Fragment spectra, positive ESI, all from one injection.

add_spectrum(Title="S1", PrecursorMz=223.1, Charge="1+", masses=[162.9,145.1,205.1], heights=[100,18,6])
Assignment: Tentative composition C9H19O6+. The call may need more than this one scan. Retention time: 14.3 min. CE 35.

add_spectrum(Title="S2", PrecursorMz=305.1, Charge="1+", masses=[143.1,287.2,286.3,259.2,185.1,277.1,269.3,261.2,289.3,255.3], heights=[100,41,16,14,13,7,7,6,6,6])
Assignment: Tentative composition C11H22NaO8+. The call may need more than this one scan. Retention time: 14.5 min. CE 35.

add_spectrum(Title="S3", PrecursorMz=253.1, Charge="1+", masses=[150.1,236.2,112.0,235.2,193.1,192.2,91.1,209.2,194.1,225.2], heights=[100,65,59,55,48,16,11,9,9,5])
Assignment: Tentative composition C11H17N4O3+. The call may need more than this one scan. Retention time: 14.8 min. CE 35.

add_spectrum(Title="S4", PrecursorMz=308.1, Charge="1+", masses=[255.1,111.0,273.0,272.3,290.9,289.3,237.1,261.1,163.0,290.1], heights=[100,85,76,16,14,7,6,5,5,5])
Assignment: Tentative composition C12H22NO8+. The call may need more than this one scan. Retention time: 15.1 min. CE 35.

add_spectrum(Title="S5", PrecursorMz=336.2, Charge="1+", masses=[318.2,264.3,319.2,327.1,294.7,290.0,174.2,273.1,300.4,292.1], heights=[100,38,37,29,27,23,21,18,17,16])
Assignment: Tentative composition C14H26NO8+. The call may need more than this one scan. Retention time: 15.1 min. CE 35.

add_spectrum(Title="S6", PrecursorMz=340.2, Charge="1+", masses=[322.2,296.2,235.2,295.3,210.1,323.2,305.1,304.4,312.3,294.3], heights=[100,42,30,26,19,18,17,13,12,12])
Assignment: Tentative composition C13H26NO9+. The call may need more than this one scan. Retention time: 15.6 min. CE 35.

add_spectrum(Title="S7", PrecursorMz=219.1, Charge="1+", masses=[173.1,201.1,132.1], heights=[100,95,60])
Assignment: Tentative composition C9H19N2O4+. The call may need more than this one scan. Retention time: 15.7 min. CE 35.

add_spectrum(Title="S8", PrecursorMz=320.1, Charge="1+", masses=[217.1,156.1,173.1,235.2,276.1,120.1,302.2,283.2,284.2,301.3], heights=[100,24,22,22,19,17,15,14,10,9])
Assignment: Tentative composition C14H19NNaO6+. The call may need more than this one scan. Retention time: 15.8 min. CE 35.

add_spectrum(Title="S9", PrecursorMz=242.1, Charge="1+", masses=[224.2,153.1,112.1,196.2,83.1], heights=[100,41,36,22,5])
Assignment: Tentative composition C9H17NNaO5+. The call may need more than this one scan. Retention time: 16.0 min. CE 35.

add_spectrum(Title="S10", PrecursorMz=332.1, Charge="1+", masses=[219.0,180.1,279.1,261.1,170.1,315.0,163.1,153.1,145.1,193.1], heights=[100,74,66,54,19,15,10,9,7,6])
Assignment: Tentative composition C14H22NO8+. The call may need more than this one scan. Retention time: 16.6 min. CE 35.

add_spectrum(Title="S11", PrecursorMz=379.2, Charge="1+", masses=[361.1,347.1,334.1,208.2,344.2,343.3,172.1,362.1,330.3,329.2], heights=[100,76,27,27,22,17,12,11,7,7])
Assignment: Tentative composition C18H23N2O7+. The call may need more than this one scan. Retention time: 17.3 min. CE 35.

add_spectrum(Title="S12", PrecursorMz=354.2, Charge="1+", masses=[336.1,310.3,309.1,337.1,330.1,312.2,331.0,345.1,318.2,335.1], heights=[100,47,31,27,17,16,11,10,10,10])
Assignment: Tentative composition C14H28NO9+. The call may need more than this one scan. Retention time: 17.5 min. CE 35.

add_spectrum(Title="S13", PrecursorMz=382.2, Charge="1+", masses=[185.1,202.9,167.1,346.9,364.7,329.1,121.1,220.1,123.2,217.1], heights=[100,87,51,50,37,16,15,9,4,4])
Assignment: Tentative composition C16H32NO9+. The call may need more than this one scan. Retention time: 18.0 min. CE 35.

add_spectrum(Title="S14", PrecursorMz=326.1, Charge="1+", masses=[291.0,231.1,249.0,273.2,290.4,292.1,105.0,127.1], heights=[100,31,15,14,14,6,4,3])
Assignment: Tentative composition C12H24NO9+. The call may need more than this one scan. Retention time: 18.4 min. CE 35.

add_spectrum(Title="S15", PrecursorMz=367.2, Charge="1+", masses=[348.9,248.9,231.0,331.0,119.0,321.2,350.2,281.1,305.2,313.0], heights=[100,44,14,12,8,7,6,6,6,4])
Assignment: Tentative composition C16H23N4O6+. The call may need more than this one scan. Retention time: 18.6 min. CE 35.

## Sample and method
Listed for the study as a whole: Medicago truncatula, blank sample
Instrument: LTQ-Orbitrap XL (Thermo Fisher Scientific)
Sample: cultivar: Jemalong A17; tissue: shoot; organism: Medicago truncatula; treatment: Unlabeled
Study: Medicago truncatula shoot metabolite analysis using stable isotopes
